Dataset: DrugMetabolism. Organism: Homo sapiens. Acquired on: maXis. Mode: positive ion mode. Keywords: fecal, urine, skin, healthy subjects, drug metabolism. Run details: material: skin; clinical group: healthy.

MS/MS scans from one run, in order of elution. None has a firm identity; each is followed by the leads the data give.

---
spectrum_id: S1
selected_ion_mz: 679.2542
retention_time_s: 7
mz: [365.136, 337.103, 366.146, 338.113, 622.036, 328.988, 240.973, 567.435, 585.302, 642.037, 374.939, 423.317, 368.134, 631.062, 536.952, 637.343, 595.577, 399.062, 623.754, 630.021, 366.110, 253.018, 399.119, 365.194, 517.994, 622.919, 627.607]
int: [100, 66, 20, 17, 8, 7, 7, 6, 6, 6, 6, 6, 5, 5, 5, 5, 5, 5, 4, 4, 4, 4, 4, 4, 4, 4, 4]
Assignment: Tentative formulas, best first: C26H48O18P+ (score 0.15, explains 64%). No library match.

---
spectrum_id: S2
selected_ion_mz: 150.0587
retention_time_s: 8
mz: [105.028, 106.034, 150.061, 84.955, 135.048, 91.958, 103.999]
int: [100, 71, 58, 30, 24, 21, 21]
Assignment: Ion formula probably C4H9N2O4+. The selected precursor is its M+1 isotope peak.

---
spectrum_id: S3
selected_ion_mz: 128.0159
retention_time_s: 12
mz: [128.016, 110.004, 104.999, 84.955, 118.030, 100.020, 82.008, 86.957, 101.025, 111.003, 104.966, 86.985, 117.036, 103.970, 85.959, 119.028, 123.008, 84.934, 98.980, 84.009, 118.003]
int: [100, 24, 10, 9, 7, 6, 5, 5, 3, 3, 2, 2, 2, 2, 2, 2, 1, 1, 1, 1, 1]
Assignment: [M+H]+ of C5H5NOS; best candidate, uncertain: Pyrithione, On1ccccc1=S.

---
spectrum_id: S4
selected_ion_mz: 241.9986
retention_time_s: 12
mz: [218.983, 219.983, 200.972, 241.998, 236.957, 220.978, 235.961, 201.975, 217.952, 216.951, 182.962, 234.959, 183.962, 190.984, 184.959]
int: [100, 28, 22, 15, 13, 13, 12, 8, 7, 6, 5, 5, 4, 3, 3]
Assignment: Likely inorganic or metal-containing ion.

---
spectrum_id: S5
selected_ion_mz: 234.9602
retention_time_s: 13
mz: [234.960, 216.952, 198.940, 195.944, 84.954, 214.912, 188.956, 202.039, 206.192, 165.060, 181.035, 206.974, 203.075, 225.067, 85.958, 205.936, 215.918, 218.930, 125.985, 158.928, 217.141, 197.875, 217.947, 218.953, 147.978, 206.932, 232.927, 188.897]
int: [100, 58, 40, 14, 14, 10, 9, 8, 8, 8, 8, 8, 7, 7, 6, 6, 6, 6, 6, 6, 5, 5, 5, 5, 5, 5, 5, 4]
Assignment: Ion formula probably C7H8BrO4+. A better scan would help confirm this.

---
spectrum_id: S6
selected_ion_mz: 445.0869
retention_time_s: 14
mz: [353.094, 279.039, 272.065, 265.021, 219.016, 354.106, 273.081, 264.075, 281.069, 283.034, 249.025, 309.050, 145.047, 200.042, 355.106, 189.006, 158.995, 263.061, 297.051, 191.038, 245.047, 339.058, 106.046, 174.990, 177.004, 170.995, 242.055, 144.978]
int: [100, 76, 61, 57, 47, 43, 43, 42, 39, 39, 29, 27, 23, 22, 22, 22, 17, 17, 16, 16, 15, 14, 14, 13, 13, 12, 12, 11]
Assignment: Likely metal adduct ion. A better scan would help confirm this.

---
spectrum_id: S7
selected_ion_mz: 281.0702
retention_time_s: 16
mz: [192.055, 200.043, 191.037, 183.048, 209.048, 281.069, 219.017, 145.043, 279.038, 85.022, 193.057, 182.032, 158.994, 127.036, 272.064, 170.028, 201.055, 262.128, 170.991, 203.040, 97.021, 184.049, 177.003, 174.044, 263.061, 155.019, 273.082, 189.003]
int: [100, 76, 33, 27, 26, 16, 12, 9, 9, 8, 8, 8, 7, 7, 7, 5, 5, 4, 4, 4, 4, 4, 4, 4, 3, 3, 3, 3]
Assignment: Reads as calcium adduct ion (CaC12H17O5+).

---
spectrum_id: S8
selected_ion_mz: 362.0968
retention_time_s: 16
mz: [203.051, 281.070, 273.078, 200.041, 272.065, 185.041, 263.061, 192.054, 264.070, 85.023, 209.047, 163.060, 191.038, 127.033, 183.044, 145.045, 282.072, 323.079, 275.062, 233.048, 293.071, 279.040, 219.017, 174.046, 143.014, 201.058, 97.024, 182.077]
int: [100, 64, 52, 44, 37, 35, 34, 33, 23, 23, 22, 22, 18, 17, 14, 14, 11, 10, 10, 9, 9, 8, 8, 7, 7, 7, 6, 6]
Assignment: Mass differences fit C6H10O5 to 200.041. Formula: undetermined. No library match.

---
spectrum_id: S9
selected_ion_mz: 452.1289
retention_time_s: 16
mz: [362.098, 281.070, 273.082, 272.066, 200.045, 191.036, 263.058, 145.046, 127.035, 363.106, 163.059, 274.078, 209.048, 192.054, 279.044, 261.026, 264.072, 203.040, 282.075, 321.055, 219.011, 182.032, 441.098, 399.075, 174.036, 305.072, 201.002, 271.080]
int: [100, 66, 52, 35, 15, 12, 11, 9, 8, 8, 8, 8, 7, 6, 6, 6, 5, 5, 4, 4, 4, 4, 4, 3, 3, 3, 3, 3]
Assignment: Mass differences fit C6H12O6 to 272.066. Tentative formulas, best first: C19H22N3O10+ (score 0.21, explains 100%). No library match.

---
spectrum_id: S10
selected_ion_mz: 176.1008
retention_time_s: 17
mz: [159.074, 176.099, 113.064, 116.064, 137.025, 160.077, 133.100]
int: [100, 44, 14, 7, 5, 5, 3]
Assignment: [M+H]+ of C6H13N3O3; best candidate, uncertain: Citrulline, NC(=O)NCCCC(N)C(=O)O. Class: Carboxylic acids and derivatives. A better scan would help confirm this.
Ranked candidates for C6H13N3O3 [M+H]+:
  0.66 Citrulline, NC(=O)NCCCC(N)C(=O)O
  0.34 other
Assigned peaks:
  159.074: C6H11N2O3+ (NH3 lost)

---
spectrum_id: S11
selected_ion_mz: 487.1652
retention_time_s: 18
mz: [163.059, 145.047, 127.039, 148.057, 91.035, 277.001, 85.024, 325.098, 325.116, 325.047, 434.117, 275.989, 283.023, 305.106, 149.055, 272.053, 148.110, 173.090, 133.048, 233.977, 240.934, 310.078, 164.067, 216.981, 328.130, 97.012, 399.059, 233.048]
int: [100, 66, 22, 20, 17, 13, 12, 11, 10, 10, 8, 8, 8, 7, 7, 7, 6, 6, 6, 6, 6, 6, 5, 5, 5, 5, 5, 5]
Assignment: Likely formula C18H30O15 ([M+H]+, ion C18H31O15+).
Assigned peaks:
  305.106: C9H21O11+
  277.001: C5H9O13+
  233.048: C5H13O10+
  216.981: C3H5O11+
  163.059: C6H11O5+
  133.048: C5H9O4+
  127.039: C6H7O3+
  97.012: CH5O5+

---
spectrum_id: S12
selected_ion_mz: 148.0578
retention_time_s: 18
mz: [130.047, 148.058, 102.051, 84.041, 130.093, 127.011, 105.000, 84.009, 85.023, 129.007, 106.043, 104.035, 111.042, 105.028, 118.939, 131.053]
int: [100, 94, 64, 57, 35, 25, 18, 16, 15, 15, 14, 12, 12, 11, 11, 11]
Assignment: Ion formula C3H11NNaO4+; adduct and structure open. This ion alone may not settle the call.

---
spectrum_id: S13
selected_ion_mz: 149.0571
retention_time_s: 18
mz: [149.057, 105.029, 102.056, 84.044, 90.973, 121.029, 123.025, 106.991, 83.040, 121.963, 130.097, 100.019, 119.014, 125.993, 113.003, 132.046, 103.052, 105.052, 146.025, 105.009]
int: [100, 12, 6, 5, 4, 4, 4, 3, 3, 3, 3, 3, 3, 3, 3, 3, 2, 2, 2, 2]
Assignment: Mass differences fit CH2O2 to 103.052. Fragments with one fitting formula: 102.056 C4H8NO2+. Formula: undetermined. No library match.

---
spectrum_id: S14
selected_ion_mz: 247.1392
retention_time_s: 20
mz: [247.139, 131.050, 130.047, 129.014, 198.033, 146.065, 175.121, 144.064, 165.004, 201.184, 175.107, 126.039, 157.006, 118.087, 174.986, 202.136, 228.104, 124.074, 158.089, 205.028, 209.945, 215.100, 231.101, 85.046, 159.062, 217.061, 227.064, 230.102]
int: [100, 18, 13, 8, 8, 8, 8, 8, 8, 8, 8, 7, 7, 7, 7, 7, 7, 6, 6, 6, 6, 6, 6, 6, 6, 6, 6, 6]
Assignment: Ion formula probably C9H19N4O4+. A better scan would help confirm this.

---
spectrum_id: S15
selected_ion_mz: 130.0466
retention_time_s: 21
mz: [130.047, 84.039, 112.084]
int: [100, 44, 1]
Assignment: Ion formula C3H9NNaO3+; adduct and structure open. A better scan would help confirm this.

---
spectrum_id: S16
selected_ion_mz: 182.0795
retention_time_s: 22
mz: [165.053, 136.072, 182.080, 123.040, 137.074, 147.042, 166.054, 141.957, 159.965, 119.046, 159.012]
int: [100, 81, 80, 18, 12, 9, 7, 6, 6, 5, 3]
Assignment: Ion formula C9H12NO3+; adduct and structure open. A better scan would help confirm this.

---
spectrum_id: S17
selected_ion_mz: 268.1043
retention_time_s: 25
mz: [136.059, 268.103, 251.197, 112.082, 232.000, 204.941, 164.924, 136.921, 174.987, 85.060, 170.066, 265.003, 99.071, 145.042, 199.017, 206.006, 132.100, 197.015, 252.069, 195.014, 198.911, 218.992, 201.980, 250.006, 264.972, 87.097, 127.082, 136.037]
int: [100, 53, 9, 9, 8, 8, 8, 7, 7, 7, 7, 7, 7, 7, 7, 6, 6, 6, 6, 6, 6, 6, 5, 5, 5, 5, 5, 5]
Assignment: Tentatively Adenosine, Nc1ncnc2c1ncn2C1OC(CO)C(O)C1O or a related isomer (C10H13N5O4, [M+H]+). A better scan would help confirm this.
Ranked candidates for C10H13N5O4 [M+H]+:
  0.47 Adenosine, Nc1ncnc2c1ncn2C1OC(CO)C(O)C1O
  0.03 5-[(6-aminopurin-9-yl)methyl]oxolane-2,3,4-triol, Nc1ncnc2c1ncn2CC1OC(O)C(O)C1O
  0.50 other
Assigned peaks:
  268.103: C10H14N5O4+ (precursor)
  170.066: C5H8N5O2+ (C5H6O2 lost)
  136.059: C4H10NO4+

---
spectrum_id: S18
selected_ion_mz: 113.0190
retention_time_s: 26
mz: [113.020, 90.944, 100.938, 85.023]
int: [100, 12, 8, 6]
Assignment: Likely inorganic or metal-containing ion. A better scan would help confirm this.

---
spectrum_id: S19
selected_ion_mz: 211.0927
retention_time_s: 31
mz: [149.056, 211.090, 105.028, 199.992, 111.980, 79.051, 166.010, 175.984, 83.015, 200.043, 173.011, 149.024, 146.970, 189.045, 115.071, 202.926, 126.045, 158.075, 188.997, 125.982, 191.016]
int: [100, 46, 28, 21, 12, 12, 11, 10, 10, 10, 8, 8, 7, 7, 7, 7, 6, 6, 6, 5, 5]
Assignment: Ion formula probably C9H16NaO4+. A better scan would help confirm this.
Assigned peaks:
  149.056: C7H10NaO2+ (C2H6O2 lost)
